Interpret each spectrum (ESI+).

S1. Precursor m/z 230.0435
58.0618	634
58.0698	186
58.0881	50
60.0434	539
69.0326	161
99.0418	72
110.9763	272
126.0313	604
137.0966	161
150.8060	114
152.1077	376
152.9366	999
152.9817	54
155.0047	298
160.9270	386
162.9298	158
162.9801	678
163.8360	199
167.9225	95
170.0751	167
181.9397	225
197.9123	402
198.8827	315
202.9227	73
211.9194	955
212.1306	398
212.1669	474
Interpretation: Unknown. RT 6.7 min.

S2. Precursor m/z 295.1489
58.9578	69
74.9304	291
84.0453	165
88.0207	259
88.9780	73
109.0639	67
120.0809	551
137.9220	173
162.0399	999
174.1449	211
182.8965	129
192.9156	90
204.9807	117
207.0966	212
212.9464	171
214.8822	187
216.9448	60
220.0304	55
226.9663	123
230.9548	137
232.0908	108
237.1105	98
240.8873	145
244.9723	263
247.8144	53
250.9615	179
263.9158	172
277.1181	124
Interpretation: Unknown. RT 6.8 min.

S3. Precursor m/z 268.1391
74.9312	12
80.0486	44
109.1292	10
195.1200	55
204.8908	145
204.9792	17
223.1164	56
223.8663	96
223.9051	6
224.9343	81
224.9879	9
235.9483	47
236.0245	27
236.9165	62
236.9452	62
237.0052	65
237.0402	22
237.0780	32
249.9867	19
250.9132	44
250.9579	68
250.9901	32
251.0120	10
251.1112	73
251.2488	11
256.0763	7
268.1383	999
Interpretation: Neutral losses: NH3 to 251.1112, CH3NO to 223.1164. RT 6.9 min.

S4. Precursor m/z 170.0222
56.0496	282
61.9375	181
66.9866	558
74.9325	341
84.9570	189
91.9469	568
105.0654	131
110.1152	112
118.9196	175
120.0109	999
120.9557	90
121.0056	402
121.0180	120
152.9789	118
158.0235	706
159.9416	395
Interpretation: No confident match or formula. RT 7.0 min.

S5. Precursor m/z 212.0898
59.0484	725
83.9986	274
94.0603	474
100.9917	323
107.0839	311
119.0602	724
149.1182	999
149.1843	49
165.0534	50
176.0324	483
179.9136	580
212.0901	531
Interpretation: No annotation. RT 7.1 min.

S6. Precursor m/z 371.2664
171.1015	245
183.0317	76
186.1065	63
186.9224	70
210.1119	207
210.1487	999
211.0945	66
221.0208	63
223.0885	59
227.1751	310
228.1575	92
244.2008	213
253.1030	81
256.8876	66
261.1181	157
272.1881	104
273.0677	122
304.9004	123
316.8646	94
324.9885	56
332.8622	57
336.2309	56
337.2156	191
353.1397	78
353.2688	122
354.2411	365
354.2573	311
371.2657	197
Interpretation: Tentative composition C18H35N4O4+. A better scan would help confirm this. RT 7.1 min.
Peak assignments: 171.1015 C9H15O3+; 210.1119 C9H14N4O2+•; 210.1487 C12H20NO2+; 227.1751 C12H23N2O2+; 272.1881 C17H24N2O+•; 336.2309 C18H30N3O3+ (H2O + NH3 lost); 354.2411 C18H32N3O4+ (NH3 lost); 371.2657 C18H35N4O4+ (precursor)

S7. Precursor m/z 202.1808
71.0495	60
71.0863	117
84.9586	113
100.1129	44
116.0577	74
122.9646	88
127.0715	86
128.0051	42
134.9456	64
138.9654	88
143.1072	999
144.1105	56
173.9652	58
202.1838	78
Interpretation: Tentative composition C11H24NO2+. RT 7.3 min.
Peak assignments: 71.0495 C4H7O+; 71.0863 C5H11+; 100.1129 C6H14N+; 143.1072 C8H15O2+ (C3H9N lost)

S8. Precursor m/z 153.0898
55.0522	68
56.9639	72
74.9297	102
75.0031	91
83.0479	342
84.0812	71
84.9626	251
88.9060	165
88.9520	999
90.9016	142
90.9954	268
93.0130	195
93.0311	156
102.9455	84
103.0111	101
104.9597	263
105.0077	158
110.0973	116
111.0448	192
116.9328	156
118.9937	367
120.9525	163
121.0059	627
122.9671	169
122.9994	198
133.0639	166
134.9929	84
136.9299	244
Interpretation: Unassigned. RT 7.3 min.

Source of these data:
Organism: Mus musculus
MS platform: 6545 Q-TOF LC/MS
Treatment: sham (no EV treatment)
Health: ARDS model
Latitude and longitude as deposited: 40.00 N, 83.02 W
Extract: chloroform-methanol-water (1:3:1)
Material: bronchoalveolar lavage fluid
Data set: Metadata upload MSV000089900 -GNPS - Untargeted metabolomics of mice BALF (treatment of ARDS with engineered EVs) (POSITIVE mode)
